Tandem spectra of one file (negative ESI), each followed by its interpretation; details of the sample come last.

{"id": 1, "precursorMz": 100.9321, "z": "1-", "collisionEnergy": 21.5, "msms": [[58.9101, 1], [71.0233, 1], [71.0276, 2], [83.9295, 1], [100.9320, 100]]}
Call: Reads as inorganic or metal-containing ion. A better scan would help confirm this. (p = 0.78). It comes off at 39.7 min.

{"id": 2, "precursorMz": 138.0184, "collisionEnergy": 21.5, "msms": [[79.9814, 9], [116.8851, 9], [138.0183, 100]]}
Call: Reads as inorganic or metal-containing ion. A better scan would help confirm this. (p = 0.78). It comes off at 39.7 min.

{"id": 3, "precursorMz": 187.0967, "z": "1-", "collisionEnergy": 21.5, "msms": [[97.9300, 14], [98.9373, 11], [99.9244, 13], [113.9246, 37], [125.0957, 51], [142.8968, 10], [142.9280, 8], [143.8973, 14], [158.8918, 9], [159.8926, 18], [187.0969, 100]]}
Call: Reads as inorganic or metal-containing ion. A better scan would help confirm this. (p = 0.78). It comes off at 39.6 min.

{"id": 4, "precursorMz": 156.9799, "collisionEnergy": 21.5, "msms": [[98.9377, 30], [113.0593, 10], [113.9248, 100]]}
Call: Reads as inorganic or metal-containing ion. (p = 0.80). It comes off at 39.7 min.

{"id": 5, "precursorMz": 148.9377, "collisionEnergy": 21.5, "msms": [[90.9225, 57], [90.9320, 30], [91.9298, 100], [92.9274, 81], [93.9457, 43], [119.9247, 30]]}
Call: Reads as inorganic or metal-containing ion. (p = 0.80) The spectrum may be mixed. It comes off at 39.7 min.

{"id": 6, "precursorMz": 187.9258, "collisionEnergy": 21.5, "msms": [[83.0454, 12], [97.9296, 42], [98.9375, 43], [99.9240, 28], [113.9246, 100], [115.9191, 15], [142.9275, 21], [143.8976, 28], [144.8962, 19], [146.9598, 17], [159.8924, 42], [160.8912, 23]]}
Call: Reads as inorganic or metal-containing ion. (p = 0.80). It comes off at 39.7 min.

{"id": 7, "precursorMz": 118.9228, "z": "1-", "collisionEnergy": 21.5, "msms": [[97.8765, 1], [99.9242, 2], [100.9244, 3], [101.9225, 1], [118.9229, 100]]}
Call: Reads as inorganic or metal-containing ion. (p = 0.80). It comes off at 39.6 min.

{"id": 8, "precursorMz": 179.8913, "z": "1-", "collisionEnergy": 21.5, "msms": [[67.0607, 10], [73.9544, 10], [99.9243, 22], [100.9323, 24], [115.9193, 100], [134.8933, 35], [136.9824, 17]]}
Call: Reads as inorganic or metal-containing ion. (p = 0.80). It comes off at 39.6 min.

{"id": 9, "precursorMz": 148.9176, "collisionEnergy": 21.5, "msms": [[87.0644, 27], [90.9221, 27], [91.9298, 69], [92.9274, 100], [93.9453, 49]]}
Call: Reads as inorganic or metal-containing ion. (p = 0.80). It comes off at 39.6 min.

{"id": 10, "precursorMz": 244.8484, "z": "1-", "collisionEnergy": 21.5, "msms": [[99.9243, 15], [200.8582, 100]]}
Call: Reads as inorganic or metal-containing ion. A better scan would help confirm this. (p = 0.78). It comes off at 39.6 min.

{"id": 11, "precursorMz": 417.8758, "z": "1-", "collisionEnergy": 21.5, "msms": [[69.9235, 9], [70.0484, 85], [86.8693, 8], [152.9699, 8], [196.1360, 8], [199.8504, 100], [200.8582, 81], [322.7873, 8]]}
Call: Reads as inorganic or metal-containing ion. A better scan would help confirm this. (p = 0.78). It comes off at 39.6 min.

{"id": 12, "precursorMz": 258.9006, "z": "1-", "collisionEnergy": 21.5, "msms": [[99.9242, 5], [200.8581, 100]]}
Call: Reads as inorganic or metal-containing ion. A better scan would help confirm this. (p = 0.78). It comes off at 39.7 min.

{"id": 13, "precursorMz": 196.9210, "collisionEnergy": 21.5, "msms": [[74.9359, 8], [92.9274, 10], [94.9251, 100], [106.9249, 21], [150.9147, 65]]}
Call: Reads as inorganic or metal-containing ion. A better scan would help confirm this. (p = 0.78). It comes off at 39.6 min.

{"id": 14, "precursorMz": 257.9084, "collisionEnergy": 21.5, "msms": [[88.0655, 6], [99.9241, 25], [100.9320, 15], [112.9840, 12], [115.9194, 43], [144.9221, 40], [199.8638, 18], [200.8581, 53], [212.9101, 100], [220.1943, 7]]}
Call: Reads as inorganic or metal-containing ion. (p = 0.80). It comes off at 39.7 min.

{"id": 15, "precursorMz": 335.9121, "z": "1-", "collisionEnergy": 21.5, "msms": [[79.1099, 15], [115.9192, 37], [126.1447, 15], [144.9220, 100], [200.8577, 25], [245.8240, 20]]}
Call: Reads as inorganic or metal-containing ion. (p = 0.80). It comes off at 39.6 min.

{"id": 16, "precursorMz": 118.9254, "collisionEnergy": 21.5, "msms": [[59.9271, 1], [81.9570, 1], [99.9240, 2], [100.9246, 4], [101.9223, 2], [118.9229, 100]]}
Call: Reads as inorganic or metal-containing ion. (p = 0.65). It comes off at 39.6 min.

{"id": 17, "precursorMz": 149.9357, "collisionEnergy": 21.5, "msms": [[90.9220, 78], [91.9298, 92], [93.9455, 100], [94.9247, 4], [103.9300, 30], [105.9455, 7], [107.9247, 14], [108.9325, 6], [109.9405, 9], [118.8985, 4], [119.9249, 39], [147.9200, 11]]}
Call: Reads as inorganic or metal-containing ion. (p = 0.80). It comes off at 39.7 min.

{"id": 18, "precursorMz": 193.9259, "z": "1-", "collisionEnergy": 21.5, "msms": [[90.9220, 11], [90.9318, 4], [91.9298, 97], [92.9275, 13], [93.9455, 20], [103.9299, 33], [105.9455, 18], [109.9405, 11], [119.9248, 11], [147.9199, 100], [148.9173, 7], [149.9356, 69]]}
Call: Reads as inorganic or metal-containing ion. (p = 0.80). It comes off at 39.6 min.

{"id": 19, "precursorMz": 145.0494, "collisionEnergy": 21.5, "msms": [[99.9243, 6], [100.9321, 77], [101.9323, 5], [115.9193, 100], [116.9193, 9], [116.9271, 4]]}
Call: Reads as inorganic or metal-containing ion. (p = 0.80) The spectrum may be mixed. It comes off at 39.7 min.

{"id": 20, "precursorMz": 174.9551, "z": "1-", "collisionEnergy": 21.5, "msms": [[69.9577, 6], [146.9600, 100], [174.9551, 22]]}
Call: Reads as inorganic or metal-containing ion. (p = 0.80). It comes off at 39.7 min.

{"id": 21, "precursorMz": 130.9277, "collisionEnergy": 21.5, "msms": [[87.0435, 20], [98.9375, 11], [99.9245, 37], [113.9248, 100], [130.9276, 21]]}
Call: Reads as inorganic or metal-containing ion. (p = 0.80). It comes off at 39.6 min.

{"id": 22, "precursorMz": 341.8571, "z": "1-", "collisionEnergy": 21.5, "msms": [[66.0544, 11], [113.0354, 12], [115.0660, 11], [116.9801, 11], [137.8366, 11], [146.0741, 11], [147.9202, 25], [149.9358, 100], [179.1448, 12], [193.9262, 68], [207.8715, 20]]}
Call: Reads as inorganic or metal-containing ion. (p = 0.80). It comes off at 39.7 min.

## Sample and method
Source: Solanum lycopersicum
Instrument: Thermo Q Exactive Plus Orbitrap
Material: roots
Method: C30 reversed phase, negative mode
Strain: Moneymaker
Treatment: hypoxia (48 h waterlogging)
Extract: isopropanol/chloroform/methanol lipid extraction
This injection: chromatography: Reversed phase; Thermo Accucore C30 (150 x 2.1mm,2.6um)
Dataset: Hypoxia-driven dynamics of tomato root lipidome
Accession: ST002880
